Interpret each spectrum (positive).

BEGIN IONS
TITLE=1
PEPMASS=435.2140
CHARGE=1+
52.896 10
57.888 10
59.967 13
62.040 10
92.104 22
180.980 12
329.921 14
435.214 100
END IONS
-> The ion is C22H36KO6+. This ion alone may not settle the call. RT 44 s. Collision energy 30.

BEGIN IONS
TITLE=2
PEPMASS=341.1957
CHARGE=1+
71.050 14 C4H7O+
83.050 12 C5H7O+
101.060 18 C5H9O2+
107.049 43 C7H7O+
119.071 11 C5H11O3+
149.060 49 C9H9O2+
161.081 5 C7H13O4+
163.112 33 C11H15O+
267.122 100
323.185 17 C18H27O5+ (H2O lost)
END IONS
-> C18H29O6+; most likely C18H28O6 as [M+H]+. No structure assigned. Class: Benzene and substituted derivatives. RT 44 s. Collision energy 30.
Possible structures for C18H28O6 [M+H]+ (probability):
- CC(C)(C)c1cc(CCC(=O)OCC(CO)(CO)CO)ccc1O (in silico): 21%
- none of these: 79%

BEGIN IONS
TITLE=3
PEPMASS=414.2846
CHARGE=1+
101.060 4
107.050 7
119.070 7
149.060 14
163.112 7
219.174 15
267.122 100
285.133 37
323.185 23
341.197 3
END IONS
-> The ion is C22H40NO6+. Much of the strong signal is not assigned to this ion. RT 44 s. Collision energy 30.

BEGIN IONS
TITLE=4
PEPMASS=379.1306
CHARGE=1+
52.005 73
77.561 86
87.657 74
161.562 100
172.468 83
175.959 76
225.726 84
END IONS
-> The ion is C21H24KO4+. This ion alone may not settle the call. Much of the strong signal is not assigned to this ion. The spectrum may be mixed. RT 50 s. Collision energy 30.

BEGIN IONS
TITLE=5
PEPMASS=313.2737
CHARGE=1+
57.071 31 C4H9+
71.050 29 C4H7O+
91.055 100 C7H7+
118.098 34
129.074 30
145.937 30
271.225 69
END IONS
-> Tentative composition C19H37O3+. The spectrum may be mixed. RT 53 s. Collision energy 30.
Possible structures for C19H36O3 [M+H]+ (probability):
- Methyl 10-oxooctadecanoate, CCCCCCCCC(=O)CCCCCCCCC(=O)OC: 17%
- Octadecanoic acid, 8-oxo-, methyl ester, CCCCCCCCCCC(=O)CCCCCCC(=O)OC: 4%
- none of these: 79%

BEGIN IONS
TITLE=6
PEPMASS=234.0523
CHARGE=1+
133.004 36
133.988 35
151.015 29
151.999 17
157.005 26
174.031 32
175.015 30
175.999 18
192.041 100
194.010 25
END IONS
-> Neutral losses: C2H2O to 192.041, C2H4O2 to 174.031. RT 54 s. Collision energy 30.

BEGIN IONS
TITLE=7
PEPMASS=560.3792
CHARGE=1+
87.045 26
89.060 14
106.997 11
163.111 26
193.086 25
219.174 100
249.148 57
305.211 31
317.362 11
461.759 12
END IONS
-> Unknown. RT 55 s. Collision energy 30.

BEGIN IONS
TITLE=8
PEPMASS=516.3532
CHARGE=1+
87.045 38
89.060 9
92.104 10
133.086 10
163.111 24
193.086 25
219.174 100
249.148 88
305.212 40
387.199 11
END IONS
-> No annotation. RT 56 s. Collision energy 30.

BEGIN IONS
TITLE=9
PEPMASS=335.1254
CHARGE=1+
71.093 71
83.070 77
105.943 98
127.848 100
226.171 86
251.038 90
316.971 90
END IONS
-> Tentative composition C19H20NaO4+. This ion alone may not settle the call. Much of the strong signal is not assigned to this ion. RT 56 s. Collision energy 30.

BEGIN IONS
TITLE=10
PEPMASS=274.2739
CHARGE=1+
51.901 2
88.076 5 C4H10NO+
92.102 3
106.086 4 C4H12NO2+
190.219 3
256.264 7 C16H34NO+ (H2O lost)
274.274 100 C16H36NO2+ precursor
END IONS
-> [M+H]+ of C16H35NO2; a weak lead is Lauryldiethanolamine, CCCCCCCCCCCCN(CCO)CCO or something close to it. RT 57 s. Collision energy 30.
Possible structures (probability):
- Lauryldiethanolamine, CCCCCCCCCCCCN(CCO)CCO as [M+H]+: 64%
- Palmitic acid, CCCCCCCCCCCCCCCC(=O)O as [M+NH4]+: 7%
- none of these: 29%

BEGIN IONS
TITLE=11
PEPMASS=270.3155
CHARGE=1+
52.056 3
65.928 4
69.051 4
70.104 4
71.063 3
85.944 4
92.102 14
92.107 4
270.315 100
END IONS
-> Tentative composition C18H40N+. RT 60 s. Collision energy 30.

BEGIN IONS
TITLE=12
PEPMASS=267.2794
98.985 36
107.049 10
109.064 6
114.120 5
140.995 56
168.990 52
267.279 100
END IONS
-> Tentative composition C17H35N2+. This ion alone may not settle the call. Much of the strong signal is not assigned to this ion. The spectrum may be mixed. RT 63 s. Collision energy 30.

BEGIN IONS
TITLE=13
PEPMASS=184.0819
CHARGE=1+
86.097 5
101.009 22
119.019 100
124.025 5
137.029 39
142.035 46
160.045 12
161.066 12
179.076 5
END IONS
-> Probably not a sample metabolite as such: magnesium adduct ion, MgC7H14NO3+. RT 63 s. Collision energy 30.

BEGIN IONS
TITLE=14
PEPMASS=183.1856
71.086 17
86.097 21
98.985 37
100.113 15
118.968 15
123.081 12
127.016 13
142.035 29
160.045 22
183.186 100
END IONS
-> Tentative composition C11H23N2+. This spectrum alone may not be enough to confirm it. The spectrum may be mixed. RT 65 s. Collision energy 30.

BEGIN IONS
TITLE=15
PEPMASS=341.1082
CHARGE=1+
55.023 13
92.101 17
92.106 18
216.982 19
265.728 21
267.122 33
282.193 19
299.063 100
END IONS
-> Reads as siloxane background ion. A better scan would help confirm this. The spectrum may be mixed. RT 67 s. Collision energy 30.

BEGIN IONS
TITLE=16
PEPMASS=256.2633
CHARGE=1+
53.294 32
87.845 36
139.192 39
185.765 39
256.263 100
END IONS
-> Tentative composition C16H34NO+. This ion alone may not settle the call. RT 68 s. Collision energy 30.

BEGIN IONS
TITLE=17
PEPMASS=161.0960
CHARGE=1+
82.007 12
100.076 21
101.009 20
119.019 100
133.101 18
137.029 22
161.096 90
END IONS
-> Unknown. The spectrum may be mixed. RT 70 s. Collision energy 30.

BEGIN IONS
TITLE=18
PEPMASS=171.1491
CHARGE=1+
72.045 37 C3H6NO+ (C6H13N lost)
72.089 8
83.086 14 C6H11+ (C3H8N2O lost)
88.049 7
89.072 63 C3H9N2O+ (C6H10 lost)
92.100 11
92.105 16
171.150 100 C9H19N2O+ precursor
END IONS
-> C9H19N2O+; most likely C9H18N2O as [M+H]+. No structure assigned. RT 72 s. Collision energy 30.
Possible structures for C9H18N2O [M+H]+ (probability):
- 3-Cyclohexyl-1,1-dimethylurea, CN(C)C(=O)NC1CCCCC1: 13%
- none of these: 87%

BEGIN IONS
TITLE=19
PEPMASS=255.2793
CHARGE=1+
57.070 23 C4H9+
58.066 43 C3H8N+
92.020 24
92.105 30
198.222 100 C13H28N+ (C3H7N lost)
END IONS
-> Tentative composition C16H35N2+. The spectrum may be mixed. RT 72 s. Collision energy 30.

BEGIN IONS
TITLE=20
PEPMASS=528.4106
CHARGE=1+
57.071 20 C4H9+
71.086 15 C5H11+
85.102 22 C6H13+
86.026 9
87.044 14 C4H7O2+
89.060 100 C4H9O2+
92.102 19
122.032 11
133.086 48 C6H13O3+
END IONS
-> [M+NH4]+ of C26H54O9; a weak lead is CCCCCCCCCCOCCOCCOCCOCCOCCOCCOCCOCCO or something close to it. Class: Organooxygen compounds. RT 75 s. Collision energy 30.
Possible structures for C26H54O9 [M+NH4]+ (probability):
- CCCCCCCCCCOCCOCCOCCOCCOCCOCCOCCOCCO: 68%
- none of these: 32%

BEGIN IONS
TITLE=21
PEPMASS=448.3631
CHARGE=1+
81.071 35 C6H9+
89.060 55
92.101 36
107.086 91 C8H11+
109.102 60 C8H13+
121.101 73 C9H13+
163.148 83 C12H19+
195.122 100 C8H19O5+
228.843 39
364.855 38
END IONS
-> Tentative composition C24H50NO6+. RT 75 s. Collision energy 30.

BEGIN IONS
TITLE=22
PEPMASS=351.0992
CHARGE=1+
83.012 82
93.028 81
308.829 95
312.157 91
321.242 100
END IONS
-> The ion is C19H20KO4+. This ion alone may not settle the call. Much of the strong signal is not assigned to this ion. RT 76 s. Collision energy 30.

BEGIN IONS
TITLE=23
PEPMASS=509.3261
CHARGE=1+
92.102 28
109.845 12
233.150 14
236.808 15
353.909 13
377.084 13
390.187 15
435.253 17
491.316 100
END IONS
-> Formula candidates: C32H45O5+ (score 0.86, explains 34%). The first would be C32H44O5 as [M+H]+. Assuming C32H45O5+: assigned ions: 491.316 C32H43O4+, 435.253 C28H35O4+. RT 76 s. Collision energy 30.

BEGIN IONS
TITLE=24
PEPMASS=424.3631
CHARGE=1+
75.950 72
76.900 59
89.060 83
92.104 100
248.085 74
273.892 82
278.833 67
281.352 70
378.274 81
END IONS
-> The ion is C22H50NO6+. A better scan would help confirm this. Much of the strong signal is not assigned to this ion. RT 76 s. Collision energy 30.

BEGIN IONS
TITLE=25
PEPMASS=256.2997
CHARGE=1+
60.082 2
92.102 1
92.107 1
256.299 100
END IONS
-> The ion is C17H38N+. The spectrum may be mixed. RT 76 s. Collision energy 30.

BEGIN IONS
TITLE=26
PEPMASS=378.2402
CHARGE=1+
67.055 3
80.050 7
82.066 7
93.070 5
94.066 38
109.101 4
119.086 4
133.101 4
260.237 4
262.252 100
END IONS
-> The ion is C18H37NO5P+. RT 77 s. Collision energy 30.

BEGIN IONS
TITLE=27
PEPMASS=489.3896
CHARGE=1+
50.019 16
59.061 100 C2H7N2+
71.990 18
88.092 20
92.105 42
175.047 22
424.323 20
END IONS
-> Tentative composition C26H53N2O6+. This ion alone may not settle the call. RT 77 s. Collision energy 30.

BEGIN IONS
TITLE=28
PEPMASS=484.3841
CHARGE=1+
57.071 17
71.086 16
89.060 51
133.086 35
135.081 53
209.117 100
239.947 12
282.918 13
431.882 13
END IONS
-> No annotation. RT 78 s. Collision energy 30.

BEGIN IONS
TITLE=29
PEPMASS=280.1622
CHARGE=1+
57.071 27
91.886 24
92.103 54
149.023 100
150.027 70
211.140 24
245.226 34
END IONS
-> The ion is C16H23O4+. The selected precursor is its M+1 isotope peak. RT 79 s. Collision energy 30.

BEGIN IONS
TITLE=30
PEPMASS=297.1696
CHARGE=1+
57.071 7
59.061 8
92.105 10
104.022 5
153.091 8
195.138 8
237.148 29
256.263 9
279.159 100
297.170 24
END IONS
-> Tentative composition C16H25O5+. RT 79 s. Collision energy 30.

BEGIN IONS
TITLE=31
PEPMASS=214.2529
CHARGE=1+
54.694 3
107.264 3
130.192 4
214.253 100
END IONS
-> The ion is C14H32N+. A better scan would help confirm this. RT 79 s. Collision energy 30.

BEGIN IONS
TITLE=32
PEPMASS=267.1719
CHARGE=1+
63.916 5
66.927 6
98.985 100 H4O4P+
101.122 6
107.049 18 C7H7O+
108.943 6
134.955 6
140.995 36
155.046 9 C4H12O4P+
168.990 37
END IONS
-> [M+H]+ of C12H27O4P; a weak lead is Tributyl phosphate, CCCCOP(=O)(OCCCC)OCCCC or something close to it. Class: Organic phosphoric acids and derivatives. The spectrum may be mixed. RT 80 s. Collision energy 30.
Possible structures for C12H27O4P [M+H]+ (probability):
- Tributyl phosphate, CCCCOP(=O)(OCCCC)OCCCC: 31%
- Triisobutyl phosphate, CC(C)COP(=O)(OCC(C)C)OCC(C)C: 4%
- none of these: 65%

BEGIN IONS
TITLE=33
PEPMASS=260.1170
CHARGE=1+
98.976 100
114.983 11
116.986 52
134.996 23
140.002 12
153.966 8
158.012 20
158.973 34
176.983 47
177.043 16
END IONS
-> Probably not a sample metabolite as such: calcium adduct ion, CaC10H22NO4+. RT 80 s. Collision energy 30.

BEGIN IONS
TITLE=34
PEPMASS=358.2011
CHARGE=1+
66.976 6
92.102 7
135.080 21 C9H11O+
161.096 17 C11H13O+
170.041 7
191.106 100 C12H15O2+ from *C(C)(C)c1ccc(OCC2CO2)cc1
282.294 8
358.202 14 C21H28NO4+ precursor
END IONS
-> [M+NH4]+ of C21H24O4, probably Bisphenol A diglycidyl ether, CC(C)(c1ccc(OCC2CO2)cc1)c1ccc(OCC2CO2)cc1. Class: Benzene and substituted derivatives. A better scan would help confirm this. RT 80 s. Collision energy 30.
Possible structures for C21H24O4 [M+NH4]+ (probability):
- Bisphenol A diglycidyl ether, CC(C)(c1ccc(OCC2CO2)cc1)c1ccc(OCC2CO2)cc1: 87%
- none of these: 13%

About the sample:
Sample origin: Homo sapiens
Acquired on: Thermo Q Exactive Orbitrap
Study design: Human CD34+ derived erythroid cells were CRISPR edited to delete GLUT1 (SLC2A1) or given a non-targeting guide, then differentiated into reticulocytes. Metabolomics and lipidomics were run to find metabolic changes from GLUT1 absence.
Extract: MeOH:MeCN:H2O (5:3:2)
Method: lipidomics, positive mode
Material: cultured CD34+-derived reticulocytes
Study: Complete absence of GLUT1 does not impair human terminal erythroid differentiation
